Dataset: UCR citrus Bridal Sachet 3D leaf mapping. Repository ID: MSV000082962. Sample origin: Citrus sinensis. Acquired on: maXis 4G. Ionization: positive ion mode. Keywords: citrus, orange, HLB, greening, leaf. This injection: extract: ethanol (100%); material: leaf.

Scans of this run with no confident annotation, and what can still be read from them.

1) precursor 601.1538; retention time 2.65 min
m/z 271.061 (I=78) C15H11O5+
m/z 272.037 (I=6)
m/z 272.066 (I=15)
m/z 305.044 (I=7)
m/z 309.017 (I=6)
m/z 310.016 (I=7)
m/z 311.027 (I=5)
m/z 322.013 (I=7)
m/z 331.107 (I=6)
m/z 345.027 (I=24)
m/z 350.029 (I=5)
m/z 363.034 (I=14)
m/z 364.040 (I=10)
m/z 579.170 (I=8)
m/z 598.144 (I=11)
m/z 598.651 (I=7)
m/z 599.152 (I=9)
m/z 601.154 (I=100) C27H30NaO14+ precursor
ID: Tentative composition C27H30NaO14+. A better scan would help confirm this. Confidence 0.86.
Chance of each structure for C27H30O14 [M+Na]+: 0.12 CC1OC(OCC2OC(Oc3cc(O)c4c(=O)c(O)c(-c5ccccc5)oc4c3)C(O)C(O)C2O)C(O)C(O)C1O; 0.07 CC1OC(OCC2OC(Oc3c(O)cc4oc(-c5ccccc5)cc(=O)c4c3O)C(O)C(O)C2O)C(O)C(O)C1O; 0.06 CC1OC(OCC2OC(Oc3ccc4oc(-c5ccc(O)cc5)cc(=O)c4c3O)C(O)C(O)C2O)C(O)C(O)C1O; 0.04 7,3',4'-Trihydroxyflavone 7-rutinoside, CC1OC(OCC2OC(Oc3ccc4c(=O)cc(-c5ccc(O)c(O)c5)oc4c3)C(O)C(O)C2O)C(O)C(O)C1O; 0.71 not listed

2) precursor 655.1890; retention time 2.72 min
m/z 129.053 (I=4)
m/z 147.067 (I=4)
m/z 193.083 (I=4)
m/z 211.091 (I=4)
m/z 273.081 (I=4) C8H17O10+
m/z 315.213 (I=4)
m/z 328.904 (I=5)
m/z 332.050 (I=24)
m/z 347.074 (I=100) C17H15O8+
m/z 348.072 (I=14)
m/z 477.256 (I=4)
m/z 504.795 (I=4)
m/z 509.124 (I=17) C23H25O13+
m/z 520.965 (I=4)
m/z 539.018 (I=4)
m/z 572.141 (I=4)
m/z 577.100 (I=4)
m/z 655.186 (I=5) C29H35O17+ precursor
ID: The ion is C29H35O17+. A better scan would help confirm this. Confidence 0.97.

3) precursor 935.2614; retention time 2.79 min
m/z 301.068 (I=27) C16H13O6+
m/z 303.086 (I=100) C16H15O6+
m/z 304.085 (I=18)
m/z 341.032 (I=21) C10H13O13+
m/z 344.029 (I=17)
m/z 346.001 (I=17)
m/z 359.047 (I=17)
m/z 377.057 (I=14)
m/z 395.127 (I=14) C26H19O4+
m/z 449.145 (I=22)
m/z 521.102 (I=14)
m/z 630.167 (I=25)
m/z 630.678 (I=15)
m/z 631.603 (I=16)
m/z 633.168 (I=15)
m/z 650.126 (I=20)
m/z 667.157 (I=20) C22H35O23+
m/z 667.204 (I=15) C27H39O19+
ID: The ion is C39H51O26+. A better scan would help confirm this. Confidence 0.93.

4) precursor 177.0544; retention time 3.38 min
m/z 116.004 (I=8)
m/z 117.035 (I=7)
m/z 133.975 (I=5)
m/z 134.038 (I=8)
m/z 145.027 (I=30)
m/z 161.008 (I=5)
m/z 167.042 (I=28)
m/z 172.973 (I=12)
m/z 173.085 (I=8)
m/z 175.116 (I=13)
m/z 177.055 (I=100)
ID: Ion C10H9O3+, likely [M+H]+ of C10H8O3; structure open.

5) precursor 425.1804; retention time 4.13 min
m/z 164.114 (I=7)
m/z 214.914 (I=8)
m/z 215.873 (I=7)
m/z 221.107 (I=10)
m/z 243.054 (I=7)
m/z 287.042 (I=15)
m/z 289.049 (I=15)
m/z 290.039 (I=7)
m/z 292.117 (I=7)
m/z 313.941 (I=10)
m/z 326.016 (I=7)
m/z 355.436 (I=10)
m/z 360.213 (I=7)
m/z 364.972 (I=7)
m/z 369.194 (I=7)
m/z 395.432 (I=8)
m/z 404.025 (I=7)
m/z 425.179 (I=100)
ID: The ion is C19H30NaO9+. A better scan would help confirm this.

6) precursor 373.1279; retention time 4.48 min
m/z 120.081 (I=2)
m/z 165.055 (I=2) C9H9O3+
m/z 193.097 (I=2)
m/z 211.083 (I=2)
m/z 219.107 (I=2)
m/z 257.129 (I=2)
m/z 289.106 (I=2) C16H17O5+ (loss of C4H4O2)
m/z 299.056 (I=2) C16H11O6+ (loss of C4H10O)
m/z 315.091 (I=2)
m/z 327.046 (I=2)
m/z 332.849 (I=2)
m/z 343.080 (I=25) C18H15O7+ (loss of C2H6)
m/z 344.085 (I=7)
m/z 350.156 (I=2)
m/z 357.101 (I=6)
m/z 358.104 (I=7)
m/z 358.132 (I=2)
m/z 373.129 (I=100) C20H21O7+ precursor
ID: Ion C20H21O7+, likely [M+H]+ of C20H20O7; structure open. Confidence 0.80.

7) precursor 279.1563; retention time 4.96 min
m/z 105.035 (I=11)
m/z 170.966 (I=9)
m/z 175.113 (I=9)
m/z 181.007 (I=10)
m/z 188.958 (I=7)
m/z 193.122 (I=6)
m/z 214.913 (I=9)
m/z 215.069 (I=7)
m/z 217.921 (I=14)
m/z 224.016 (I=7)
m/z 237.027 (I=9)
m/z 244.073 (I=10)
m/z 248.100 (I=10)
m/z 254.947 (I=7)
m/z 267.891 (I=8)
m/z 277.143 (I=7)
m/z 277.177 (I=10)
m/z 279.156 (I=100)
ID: Tentative composition C14H24NaO4+. Another ion of the same compound would help confirm this.

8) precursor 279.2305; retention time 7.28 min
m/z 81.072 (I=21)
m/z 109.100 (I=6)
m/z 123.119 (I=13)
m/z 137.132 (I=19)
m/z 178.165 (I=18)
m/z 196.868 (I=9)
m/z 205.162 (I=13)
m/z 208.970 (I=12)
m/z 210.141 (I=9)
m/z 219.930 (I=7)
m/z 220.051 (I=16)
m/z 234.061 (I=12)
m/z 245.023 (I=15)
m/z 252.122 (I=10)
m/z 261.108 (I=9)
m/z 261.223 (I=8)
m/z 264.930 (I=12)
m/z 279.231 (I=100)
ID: The ion is C18H31O2+. A better scan would help confirm this.

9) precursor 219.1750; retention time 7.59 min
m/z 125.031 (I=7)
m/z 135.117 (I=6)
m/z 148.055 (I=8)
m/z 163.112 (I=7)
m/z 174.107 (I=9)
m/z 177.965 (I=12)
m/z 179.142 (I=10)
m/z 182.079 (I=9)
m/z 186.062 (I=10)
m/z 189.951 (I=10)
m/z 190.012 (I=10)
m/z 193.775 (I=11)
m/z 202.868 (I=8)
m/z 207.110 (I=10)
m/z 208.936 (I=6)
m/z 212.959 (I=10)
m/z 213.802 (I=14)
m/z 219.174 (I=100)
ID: Tentative composition C15H23O+. A better scan would help confirm this.

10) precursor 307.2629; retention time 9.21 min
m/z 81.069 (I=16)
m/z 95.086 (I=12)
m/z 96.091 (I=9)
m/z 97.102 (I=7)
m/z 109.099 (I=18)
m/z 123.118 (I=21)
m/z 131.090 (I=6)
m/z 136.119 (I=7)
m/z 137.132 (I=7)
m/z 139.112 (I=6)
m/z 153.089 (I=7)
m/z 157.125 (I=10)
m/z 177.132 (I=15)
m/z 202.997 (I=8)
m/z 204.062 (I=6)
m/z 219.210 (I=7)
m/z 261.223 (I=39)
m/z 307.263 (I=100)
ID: Ion C20H35O2+, likely [M+H]+ of C20H34O2; structure open.

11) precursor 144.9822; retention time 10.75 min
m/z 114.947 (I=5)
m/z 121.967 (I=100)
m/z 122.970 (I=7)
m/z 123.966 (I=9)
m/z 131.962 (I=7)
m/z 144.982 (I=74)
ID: Likely inorganic or metal-containing ion. Confidence 0.80.

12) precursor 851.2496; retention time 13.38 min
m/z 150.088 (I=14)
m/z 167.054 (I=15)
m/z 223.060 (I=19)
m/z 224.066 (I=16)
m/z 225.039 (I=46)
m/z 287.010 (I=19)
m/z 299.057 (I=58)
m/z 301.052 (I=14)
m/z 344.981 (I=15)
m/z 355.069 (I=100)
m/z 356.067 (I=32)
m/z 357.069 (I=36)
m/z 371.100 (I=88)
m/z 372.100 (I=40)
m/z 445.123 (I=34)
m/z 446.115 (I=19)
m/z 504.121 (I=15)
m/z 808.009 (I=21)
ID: Likely siloxane background ion. A better scan would help confirm this. Confidence 0.93.

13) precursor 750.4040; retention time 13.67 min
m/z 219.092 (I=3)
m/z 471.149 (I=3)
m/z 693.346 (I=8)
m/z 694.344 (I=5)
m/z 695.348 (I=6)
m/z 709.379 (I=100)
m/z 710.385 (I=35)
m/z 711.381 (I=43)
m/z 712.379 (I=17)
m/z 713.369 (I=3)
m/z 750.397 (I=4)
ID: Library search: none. Candidate ion formulas, none certain: C32H65NO16P+ 0.09.

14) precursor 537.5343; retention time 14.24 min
m/z 281.298 (I=10)
m/z 282.278 (I=100) C18H36NO+
m/z 283.282 (I=16)
m/z 284.280 (I=4)
m/z 299.305 (I=16) C18H39N2O+
m/z 537.534 (I=45) C34H69N2O2+ precursor
ID: Tentatively N-[2-(hexadecanoylamino)ethyl]hexadecanamide, CCCCCCCCCCCCCCCC(=O)NCCNC(=O)CCCCCCCCCCCCCCC or a related isomer (C34H68N2O2, [M+H]+). Class: Fatty Acyls. A better scan would help confirm this. Confidence 0.59.
Chance of each structure for C34H68N2O2 [M+H]+: 0.59 N-[2-(hexadecanoylamino)ethyl]hexadecanamide, CCCCCCCCCCCCCCCC(=O)NCCNC(=O)CCCCCCCCCCCCCCC; 0.41 not listed

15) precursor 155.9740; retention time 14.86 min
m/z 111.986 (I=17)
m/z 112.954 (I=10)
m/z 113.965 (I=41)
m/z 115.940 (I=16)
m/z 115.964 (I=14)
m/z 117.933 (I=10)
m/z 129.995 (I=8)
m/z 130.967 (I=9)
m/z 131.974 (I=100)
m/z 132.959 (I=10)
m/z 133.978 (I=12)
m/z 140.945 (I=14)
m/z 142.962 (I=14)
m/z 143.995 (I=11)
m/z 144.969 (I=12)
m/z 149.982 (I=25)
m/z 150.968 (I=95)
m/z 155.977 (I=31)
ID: Likely iron adduct ion: FeC4H6NO2+. Confidence 0.97.

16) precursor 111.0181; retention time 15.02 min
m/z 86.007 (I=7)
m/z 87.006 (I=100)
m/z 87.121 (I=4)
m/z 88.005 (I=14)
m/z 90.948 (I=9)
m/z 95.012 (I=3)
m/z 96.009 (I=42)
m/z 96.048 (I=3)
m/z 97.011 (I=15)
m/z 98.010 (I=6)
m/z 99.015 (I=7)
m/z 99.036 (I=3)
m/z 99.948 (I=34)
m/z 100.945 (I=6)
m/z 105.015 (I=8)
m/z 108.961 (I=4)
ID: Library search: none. Formula: undetermined.
